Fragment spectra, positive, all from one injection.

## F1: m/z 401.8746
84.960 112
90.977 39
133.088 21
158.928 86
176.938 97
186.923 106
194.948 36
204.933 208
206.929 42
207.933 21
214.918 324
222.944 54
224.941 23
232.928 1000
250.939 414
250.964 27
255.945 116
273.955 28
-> Reads as inorganic or metal-containing ion. tR 13.2 min.

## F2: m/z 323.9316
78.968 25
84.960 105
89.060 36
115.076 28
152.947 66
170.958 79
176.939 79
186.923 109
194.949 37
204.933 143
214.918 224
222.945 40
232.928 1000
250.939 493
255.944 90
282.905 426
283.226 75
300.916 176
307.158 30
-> Reads as inorganic or metal-containing ion. tR 13.2 min.

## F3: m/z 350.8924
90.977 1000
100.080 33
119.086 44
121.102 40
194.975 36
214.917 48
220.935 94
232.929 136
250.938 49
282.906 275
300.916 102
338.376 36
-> Reads as inorganic or metal-containing ion. tR 13.2 min.

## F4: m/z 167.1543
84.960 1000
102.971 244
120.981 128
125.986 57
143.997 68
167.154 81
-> Reads as inorganic or metal-containing ion. tR 13.2 min.

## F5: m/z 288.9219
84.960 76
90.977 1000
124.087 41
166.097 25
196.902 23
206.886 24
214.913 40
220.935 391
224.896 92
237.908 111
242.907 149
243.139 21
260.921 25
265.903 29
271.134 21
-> Reads as inorganic or metal-containing ion. tR 13.2 min.

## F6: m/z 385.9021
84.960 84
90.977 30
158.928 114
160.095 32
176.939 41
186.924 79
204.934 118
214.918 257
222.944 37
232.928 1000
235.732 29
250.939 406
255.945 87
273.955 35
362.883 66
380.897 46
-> Reads as inorganic or metal-containing ion. tR 13.2 min.

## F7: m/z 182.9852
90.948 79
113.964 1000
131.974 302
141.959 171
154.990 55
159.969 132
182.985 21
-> Reads as inorganic or metal-containing ion. tR 13.2 min.

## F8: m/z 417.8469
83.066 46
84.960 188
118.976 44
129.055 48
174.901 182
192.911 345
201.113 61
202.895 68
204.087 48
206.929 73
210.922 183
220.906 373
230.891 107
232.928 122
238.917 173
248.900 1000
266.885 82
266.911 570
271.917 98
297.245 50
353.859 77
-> Reads as inorganic or metal-containing ion. tR 13.2 min.

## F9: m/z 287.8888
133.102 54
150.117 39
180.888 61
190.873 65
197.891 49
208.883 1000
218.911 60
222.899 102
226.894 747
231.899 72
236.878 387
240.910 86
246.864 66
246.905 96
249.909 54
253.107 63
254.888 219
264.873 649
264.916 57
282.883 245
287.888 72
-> Reads as inorganic or metal-containing ion. tR 13.2 min.

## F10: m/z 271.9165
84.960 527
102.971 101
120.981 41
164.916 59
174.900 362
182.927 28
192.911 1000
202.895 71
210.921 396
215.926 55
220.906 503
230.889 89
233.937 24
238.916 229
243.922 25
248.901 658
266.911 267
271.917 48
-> Reads as inorganic or metal-containing ion. tR 13.2 min.

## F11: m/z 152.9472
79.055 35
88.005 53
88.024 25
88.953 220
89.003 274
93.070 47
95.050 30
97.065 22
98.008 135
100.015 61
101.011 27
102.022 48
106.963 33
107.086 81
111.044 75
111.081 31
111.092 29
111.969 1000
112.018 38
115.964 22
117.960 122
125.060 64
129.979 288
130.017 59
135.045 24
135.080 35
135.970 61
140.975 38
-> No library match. No confident formula. tR 13.3 min.

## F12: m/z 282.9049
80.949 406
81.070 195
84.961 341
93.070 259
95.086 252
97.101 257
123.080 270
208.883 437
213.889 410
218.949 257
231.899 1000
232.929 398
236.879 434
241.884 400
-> Reads as inorganic or metal-containing ion. tR 13.3 min.

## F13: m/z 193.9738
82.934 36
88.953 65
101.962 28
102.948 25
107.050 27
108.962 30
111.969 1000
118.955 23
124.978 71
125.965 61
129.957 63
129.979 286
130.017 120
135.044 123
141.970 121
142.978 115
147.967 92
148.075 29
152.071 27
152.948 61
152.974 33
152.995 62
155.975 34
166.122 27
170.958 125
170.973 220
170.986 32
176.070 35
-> Reads as inorganic or metal-containing ion. tR 13.3 min.

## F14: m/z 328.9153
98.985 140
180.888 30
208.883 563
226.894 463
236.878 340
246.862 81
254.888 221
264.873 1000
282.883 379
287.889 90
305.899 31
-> Reads as inorganic or metal-containing ion. tR 13.3 min.

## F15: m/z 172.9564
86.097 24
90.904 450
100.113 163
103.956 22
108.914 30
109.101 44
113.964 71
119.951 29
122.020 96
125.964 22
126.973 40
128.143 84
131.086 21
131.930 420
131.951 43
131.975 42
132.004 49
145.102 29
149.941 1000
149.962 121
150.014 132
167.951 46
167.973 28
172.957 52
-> Probably not a sample metabolite as such: iron adduct ion, FeC4H6N2Cl+. tR 13.4 min.

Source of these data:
Source given for the study: environmental samples
MS platform: Q Exactive
Preparation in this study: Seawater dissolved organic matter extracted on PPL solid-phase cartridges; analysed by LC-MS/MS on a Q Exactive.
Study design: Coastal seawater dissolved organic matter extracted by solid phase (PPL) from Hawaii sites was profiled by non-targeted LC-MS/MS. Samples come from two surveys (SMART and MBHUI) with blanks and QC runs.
This injection: extract: PPL solid phase extraction; material: seawater dissolved organic matter (PPL extract); setting: coastal survey (SMART)
Project: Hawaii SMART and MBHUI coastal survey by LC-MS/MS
